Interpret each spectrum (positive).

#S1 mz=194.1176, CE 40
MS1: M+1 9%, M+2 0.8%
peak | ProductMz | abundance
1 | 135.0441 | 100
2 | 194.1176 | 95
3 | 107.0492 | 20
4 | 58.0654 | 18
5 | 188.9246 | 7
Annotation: Losses from the precursor: C3H9N to 135.0441. Tentatively (4-carboxyphenyl)methyl-trimethylazanium, C[N+](C)(C)Cc1ccc(C(=O)O)cc1 (C11H16NO2, [M]+). Confidence 0.58. RT = 146 s.
Structure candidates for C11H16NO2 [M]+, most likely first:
  (4-carboxyphenyl)methyl-trimethylazanium, C[N+](C)(C)Cc1ccc(C(=O)O)cc1, p=0.58
  (3-carboxyphenyl)methyl-trimethylazanium, C[N+](C)(C)Cc1cccc(C(=O)O)c1, p=0.06
  other, p=0.36

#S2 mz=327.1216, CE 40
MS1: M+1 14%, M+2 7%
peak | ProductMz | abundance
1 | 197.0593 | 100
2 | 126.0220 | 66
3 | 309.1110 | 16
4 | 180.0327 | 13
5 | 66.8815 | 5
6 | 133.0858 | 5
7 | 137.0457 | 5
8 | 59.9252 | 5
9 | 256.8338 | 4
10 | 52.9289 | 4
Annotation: Losses from the precursor: H2O to 309.1110. Likely CC(C)(CO)C(O)C(=O)NCCC(=O)NCCS(=O)(=O)O (C11H22N2O7S, [M+H]+). Confidence 0.78. RT = 153 s.
Structure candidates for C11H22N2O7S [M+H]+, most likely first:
  CC(C)(CO)C(O)C(=O)NCCC(=O)NCCS(=O)(=O)O, p=0.78
  other, p=0.22

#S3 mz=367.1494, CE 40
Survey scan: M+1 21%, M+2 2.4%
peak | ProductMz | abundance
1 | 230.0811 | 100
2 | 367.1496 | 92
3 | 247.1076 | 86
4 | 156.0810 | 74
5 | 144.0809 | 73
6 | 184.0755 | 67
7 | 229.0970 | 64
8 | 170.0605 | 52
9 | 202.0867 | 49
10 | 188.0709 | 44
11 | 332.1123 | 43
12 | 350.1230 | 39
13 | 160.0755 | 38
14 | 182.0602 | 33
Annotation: The ion at 184.0755 would be the monomer if this is a proton-bound dimer. Losses from the precursor: NH3 to 350.1230, H2O + NH3 to 332.1123. Fragments with one fitting formula: 156.0810 C11H10N+, 144.0809 C10H10N+. Formula candidates: C17H23N2O7+ (97% of fragment height). The first would be C17H22N2O7 as [M+H]+. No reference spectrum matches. RT = 155 s

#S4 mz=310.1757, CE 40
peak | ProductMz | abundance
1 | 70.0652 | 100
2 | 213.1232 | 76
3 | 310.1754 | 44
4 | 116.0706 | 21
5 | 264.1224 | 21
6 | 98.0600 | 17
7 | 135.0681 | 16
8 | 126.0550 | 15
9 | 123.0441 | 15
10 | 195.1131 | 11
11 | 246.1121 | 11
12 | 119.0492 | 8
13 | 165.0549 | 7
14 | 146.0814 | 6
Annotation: [M+H]+ of C15H23N3O4; probably Pro-Pro-Pro, O=C(O)C1CCCN1C(=O)C1CCCN1C(=O)C1CCCN1 or a near isomer. Class: Polypeptides. Confidence 0.76. The spectrum may be mixed. RT = 157 s.
Structure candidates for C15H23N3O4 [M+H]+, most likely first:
  Pro-Pro-Pro, O=C(O)C1CCCN1C(=O)C1CCCN1C(=O)C1CCCN1, p=0.76
  other, p=0.24

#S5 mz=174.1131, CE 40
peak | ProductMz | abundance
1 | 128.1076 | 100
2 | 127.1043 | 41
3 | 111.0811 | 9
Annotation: Losses from the precursor: CH2O2 to 128.1076. Fragments with one fitting formula: 128.1076 C7H14NO+, 111.0811 C7H11O+. Formula: undetermined. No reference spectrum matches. RT = 161 s

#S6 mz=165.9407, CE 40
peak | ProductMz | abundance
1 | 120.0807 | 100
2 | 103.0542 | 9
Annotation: Formula: undetermined. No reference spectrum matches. The spectrum may be mixed. RT = 161 s

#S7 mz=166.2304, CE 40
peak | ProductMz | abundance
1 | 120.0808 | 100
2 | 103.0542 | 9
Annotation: Formula: undetermined. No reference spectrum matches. The spectrum may be mixed. RT = 163 s

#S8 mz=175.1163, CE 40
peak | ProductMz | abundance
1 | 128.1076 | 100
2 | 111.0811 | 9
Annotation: Formula: undetermined. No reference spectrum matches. RT = 164 s

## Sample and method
Organism: Homo sapiens
MS platform: Thermo Q Exactive HF-X Orbitrap
Treatment: beta-glucan
Method: reversed phase C18, positive mode
Material: monocytes (cultured cells)
This injection: sample source: Cultured cells; chromatography: Reversed phase; ACQUITY UPLC BEH C18 (100 x 2.1mm,1.7um)
Data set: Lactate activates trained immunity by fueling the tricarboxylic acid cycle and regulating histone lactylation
